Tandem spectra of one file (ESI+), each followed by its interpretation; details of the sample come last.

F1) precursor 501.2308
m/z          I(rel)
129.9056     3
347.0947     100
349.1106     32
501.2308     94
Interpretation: Ion formula probably C22H38NaO11+. (p = 0.77).
Peak assignments: 501.2308 precursor | 349.1106 C12H22NaO10+ | 347.0947 C12H20NaO10+

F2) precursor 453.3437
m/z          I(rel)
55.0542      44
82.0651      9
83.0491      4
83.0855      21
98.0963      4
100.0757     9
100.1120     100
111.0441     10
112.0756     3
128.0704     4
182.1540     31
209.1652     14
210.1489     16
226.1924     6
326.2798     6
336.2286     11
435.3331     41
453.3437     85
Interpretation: Tentatively O=C1CCCCC(=O)NCCCCCCNC(=O)CCCCC(=O)NCCCCCCN1 (C24H44N4O4, [M+H]+). Likely class: Lactams. (p = 0.64).
Peak assignments: 453.3437 precursor | 435.3331 C24H43N4O3+ loss of H2O | 336.2286 C18H30N3O3+ | 326.2798 C18H36N3O2+ | 210.1489 C12H20NO2+ | 209.1652 C12H21N2O+ | 182.1540 C11H20NO+ | 111.0441 C6H7O2+ | 100.1120 C6H14N+ | 100.0757 C5H10NO+ | 83.0855 C6H11+ | 82.0651 C5H8N+ | 55.0542 C4H7+
Chance of each structure for C24H44N4O4 [M+H]+: 0.64 O=C1CCCCC(=O)NCCCCCCNC(=O)CCCCC(=O)NCCCCCCN1 | 0.03 O=C1CCCCCNC(=O)CCCCCNC(=O)CCCCCNC(=O)CCCCCN1 | 0.33 something else

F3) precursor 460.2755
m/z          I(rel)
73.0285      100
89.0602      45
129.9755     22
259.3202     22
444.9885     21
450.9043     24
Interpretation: Tentatively O=C(O)CCOCCOCCOCCOCCOCCOCCOCCOCCO (C19H38O11, [M+NH4]+). (p = 0.54).
Peak assignments: 89.0602 C4H9O2+ | 73.0285 C3H5O2+
Chance of each structure for C19H38O11 [M+NH4]+: 0.54 O=C(O)CCOCCOCCOCCOCCOCCOCCOCCOCCO | 0.46 something else
